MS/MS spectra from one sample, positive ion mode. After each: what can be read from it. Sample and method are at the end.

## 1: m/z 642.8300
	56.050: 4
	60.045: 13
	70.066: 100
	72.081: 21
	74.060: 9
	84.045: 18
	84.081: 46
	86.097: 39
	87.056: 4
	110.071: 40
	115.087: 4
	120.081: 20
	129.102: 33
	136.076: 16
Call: Low-mass fragments fit 136.076 C8H10NO+, 129.102 C6H13N2O+, 120.081 C8H10N+, 110.071 C5H8N3+, 86.097 C5H12N+, 84.081 C5H10N+, 84.045 C4H6NO+, 74.060 C3H8NO+, 72.081 C4H10N+, 70.066 C4H8N+, 60.045 C2H6NO+. Possible markers: 136.076 (tyrosine immonium), 120.081 (phenylalanine immonium), 110.071 (histidine immonium). Formula: undetermined. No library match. Retention 3.3 min.

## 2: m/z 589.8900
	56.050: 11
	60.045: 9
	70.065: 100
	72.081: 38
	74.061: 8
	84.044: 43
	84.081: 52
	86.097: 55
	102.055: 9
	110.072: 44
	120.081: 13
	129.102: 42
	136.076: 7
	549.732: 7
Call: Low-mass fragments fit 136.076 C8H10NO+, 129.102 C6H13N2O+, 120.081 C8H10N+, 110.072 C5H8N3+, 102.055 C4H8NO2+, 86.097 C5H12N+, 84.081 C5H10N+, 84.044 C4H6NO+, 74.061 C3H8NO+, 72.081 C4H10N+, 70.065 C4H8N+, 60.045 C2H6NO+, 56.050 C3H6N+. Possible markers: 110.072 (histidine immonium), 86.097 (leucine or isoleucine immonium), 84.081 (lysine or pipecolate immonium). Formula: undetermined. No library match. Retention 3.4 min.

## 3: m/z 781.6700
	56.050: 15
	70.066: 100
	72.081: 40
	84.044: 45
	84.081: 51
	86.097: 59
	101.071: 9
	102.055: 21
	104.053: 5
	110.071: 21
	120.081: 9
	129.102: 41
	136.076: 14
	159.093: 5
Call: Low-mass fragments fit 136.076 C8H10NO+, 129.102 C6H13N2O+, 120.081 C8H10N+, 110.071 C5H8N3+, 102.055 C4H8NO2+, 101.071 C4H9N2O+, 86.097 C5H12N+, 84.081 C5H10N+, 84.044 C4H6NO+, 72.081 C4H10N+, 70.066 C4H8N+, 56.050 C3H6N+. Possible markers: 110.071 (histidine immonium), 86.097 (leucine or isoleucine immonium), 84.081 (lysine or pipecolate immonium). Formula: undetermined. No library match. Retention 3.4 min.

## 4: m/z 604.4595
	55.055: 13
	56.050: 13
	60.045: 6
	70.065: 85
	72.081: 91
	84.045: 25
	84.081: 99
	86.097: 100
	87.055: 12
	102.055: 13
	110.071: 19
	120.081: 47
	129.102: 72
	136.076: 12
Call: Low-mass fragments fit 136.076 C8H10NO+, 129.102 C6H13N2O+, 120.081 C8H10N+, 110.071 C5H8N3+, 102.055 C4H8NO2+, 87.055 C3H7N2O+, 86.097 C5H12N+, 84.081 C5H10N+, 84.045 C4H6NO+, 72.081 C4H10N+, 70.065 C4H8N+, 60.045 C2H6NO+, 56.050 C3H6N+, 55.055 C4H7+. Possible markers: 120.081 (phenylalanine immonium), 110.071 (histidine immonium), 86.097 (leucine or isoleucine immonium). Formula: undetermined. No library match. Retention 3.5 min.

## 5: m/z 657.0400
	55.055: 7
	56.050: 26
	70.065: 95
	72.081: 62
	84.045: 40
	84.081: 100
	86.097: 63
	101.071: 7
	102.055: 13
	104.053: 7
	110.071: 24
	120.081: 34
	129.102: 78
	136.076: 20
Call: Low-mass fragments fit 136.076 C8H10NO+, 129.102 C6H13N2O+, 120.081 C8H10N+, 110.071 C5H8N3+, 102.055 C4H8NO2+, 101.071 C4H9N2O+, 86.097 C5H12N+, 84.081 C5H10N+, 84.045 C4H6NO+, 72.081 C4H10N+, 70.065 C4H8N+, 56.050 C3H6N+, 55.055 C4H7+. Possible markers: 136.076 (tyrosine immonium), 120.081 (phenylalanine immonium), 110.071 (histidine immonium). Formula: undetermined. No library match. Retention 3.6 min.

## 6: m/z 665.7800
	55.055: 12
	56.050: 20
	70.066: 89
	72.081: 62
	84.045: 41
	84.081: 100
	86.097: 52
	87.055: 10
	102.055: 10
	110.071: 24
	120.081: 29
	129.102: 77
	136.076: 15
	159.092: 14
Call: Low-mass fragments fit 159.092 C10H11N2+, 136.076 C8H10NO+, 129.102 C6H13N2O+, 120.081 C8H10N+, 110.071 C5H8N3+, 102.055 C4H8NO2+, 87.055 C3H7N2O+, 86.097 C5H12N+, 84.081 C5H10N+, 84.045 C4H6NO+, 72.081 C4H10N+, 70.066 C4H8N+, 56.050 C3H6N+, 55.055 C4H7+. Possible markers: 136.076 (tyrosine immonium), 120.081 (phenylalanine immonium), 110.071 (histidine immonium). Formula: undetermined. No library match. Retention 3.7 min.

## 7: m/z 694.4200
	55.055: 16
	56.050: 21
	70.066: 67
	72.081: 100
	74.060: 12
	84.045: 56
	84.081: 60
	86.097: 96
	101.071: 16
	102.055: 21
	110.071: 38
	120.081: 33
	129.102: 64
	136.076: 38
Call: Low-mass fragments fit 136.076 C8H10NO+, 129.102 C6H13N2O+, 120.081 C8H10N+, 110.071 C5H8N3+, 102.055 C4H8NO2+, 101.071 C4H9N2O+, 86.097 C5H12N+, 84.081 C5H10N+, 84.045 C4H6NO+, 74.060 C3H8NO+, 72.081 C4H10N+, 70.066 C4H8N+, 56.050 C3H6N+, 55.055 C4H7+. Possible markers: 136.076 (tyrosine immonium), 120.081 (phenylalanine immonium), 110.071 (histidine immonium). Formula: undetermined. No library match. Retention 3.8 min.

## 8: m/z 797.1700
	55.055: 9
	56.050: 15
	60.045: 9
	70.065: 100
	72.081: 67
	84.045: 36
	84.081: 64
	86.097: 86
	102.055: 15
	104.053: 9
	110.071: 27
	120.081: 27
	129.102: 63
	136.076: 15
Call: Low-mass fragments fit 136.076 C8H10NO+, 129.102 C6H13N2O+, 120.081 C8H10N+, 110.071 C5H8N3+, 102.055 C4H8NO2+, 86.097 C5H12N+, 84.081 C5H10N+, 84.045 C4H6NO+, 72.081 C4H10N+, 70.065 C4H8N+, 60.045 C2H6NO+, 56.050 C3H6N+, 55.055 C4H7+. Possible markers: 136.076 (tyrosine immonium), 120.081 (phenylalanine immonium), 110.071 (histidine immonium). Formula: undetermined. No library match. Retention 3.8 min.

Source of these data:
Sample origin: Mus musculus
MS platform: Q Exactive
Preparation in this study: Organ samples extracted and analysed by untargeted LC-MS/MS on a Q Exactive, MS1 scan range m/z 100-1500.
Sex: female
Material: brain
Study: ABX 3D Mouse Plates 22-28
